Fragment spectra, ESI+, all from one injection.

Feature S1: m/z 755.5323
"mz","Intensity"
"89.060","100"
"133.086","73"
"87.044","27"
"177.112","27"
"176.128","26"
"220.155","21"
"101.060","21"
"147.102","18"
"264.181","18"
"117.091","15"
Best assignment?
Small ions: 147.102 C7H15O3+, 117.091 C6H13O2+, 101.060 C5H9O2+, 89.060 C4H9O2+, 87.044 C4H7O2+. No formula scored well. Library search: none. RT 10.2 min.

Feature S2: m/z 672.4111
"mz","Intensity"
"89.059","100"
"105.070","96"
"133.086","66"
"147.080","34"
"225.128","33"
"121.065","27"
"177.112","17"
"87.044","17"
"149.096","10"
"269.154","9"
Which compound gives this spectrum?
Best ion formula, uncertain: C38H58NO9+. A better scan would help confirm this. RT 10.2 min.
Peak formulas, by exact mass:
  87.044 C4H7O2+
  105.070 C8H9+
  121.065 C8H9O+
  147.080 C10H11O+
  149.096 C10H13O+
  225.128 C16H17O+
  269.154 C18H21O2+
Candidates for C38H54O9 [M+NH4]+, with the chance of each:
  CC(OCCOCCOCCOCCOCCOCCOCCOCCOc1ccc(C(C)c2ccccc2)cc1)c1ccccc1 (in silico) 10%
  not listed 90%

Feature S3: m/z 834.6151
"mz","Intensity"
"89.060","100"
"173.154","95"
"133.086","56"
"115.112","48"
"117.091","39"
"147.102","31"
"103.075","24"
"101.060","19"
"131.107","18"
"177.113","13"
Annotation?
Small ions: 173.154 C10H21O2+, 147.102 C7H15O3+, 131.107 C7H15O2+, 117.091 C6H13O2+, 115.112 C7H15O+, 103.075 C5H11O2+, 101.060 C5H9O2+, 89.060 C4H9O2+. No formula scored well. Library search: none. RT 10.2 min.

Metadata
Species: Escherichia coli
Acquired on: Orbitrap ID-X
Extract: XAD resin
Method: Orbitrap ID-X LC-MS/MS
Title: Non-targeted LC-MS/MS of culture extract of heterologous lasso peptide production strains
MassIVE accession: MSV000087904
